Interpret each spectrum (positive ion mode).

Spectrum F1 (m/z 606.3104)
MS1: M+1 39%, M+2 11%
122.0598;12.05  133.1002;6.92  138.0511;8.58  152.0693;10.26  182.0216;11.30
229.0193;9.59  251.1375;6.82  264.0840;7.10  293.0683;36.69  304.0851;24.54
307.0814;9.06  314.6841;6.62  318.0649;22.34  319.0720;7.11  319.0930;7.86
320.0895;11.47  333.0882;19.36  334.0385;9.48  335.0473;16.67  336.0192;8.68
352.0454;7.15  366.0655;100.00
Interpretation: Small ions: 133.1002 C10H13+, 122.0598 C7H8NO+. Eluted at 10.2 min. Energy setting: 46.

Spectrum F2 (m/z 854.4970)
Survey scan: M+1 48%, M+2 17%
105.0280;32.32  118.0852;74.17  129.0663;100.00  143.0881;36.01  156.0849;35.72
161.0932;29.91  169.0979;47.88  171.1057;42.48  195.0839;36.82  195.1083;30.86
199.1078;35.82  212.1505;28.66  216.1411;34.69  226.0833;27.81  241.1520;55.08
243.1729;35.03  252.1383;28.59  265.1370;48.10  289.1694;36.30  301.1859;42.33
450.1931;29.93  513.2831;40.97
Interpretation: Small ions: 118.0852 C5H12NO2+. Eluted at 10.3 min. Energy setting: 65.9.

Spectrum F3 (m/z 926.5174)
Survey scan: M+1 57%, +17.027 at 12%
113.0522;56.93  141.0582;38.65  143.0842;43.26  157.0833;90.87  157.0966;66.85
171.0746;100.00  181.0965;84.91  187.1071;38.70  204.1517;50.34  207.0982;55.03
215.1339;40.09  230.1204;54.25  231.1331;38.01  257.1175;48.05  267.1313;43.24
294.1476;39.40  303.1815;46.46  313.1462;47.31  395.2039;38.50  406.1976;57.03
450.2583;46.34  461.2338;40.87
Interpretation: Small ions: 171.0746 C7H11N2O3+, 143.0842 C11H11+. Eluted at 10.3 min. Energy setting: 72.

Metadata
Source: Homo sapiens
Acquired on: Agilent 6550 QTOF
Clinical group: unexplained infertility
Method: RPLC positive mode
Material: follicular fluid
Run details: fertility status: UI; sample source: Follicular fluid
Study: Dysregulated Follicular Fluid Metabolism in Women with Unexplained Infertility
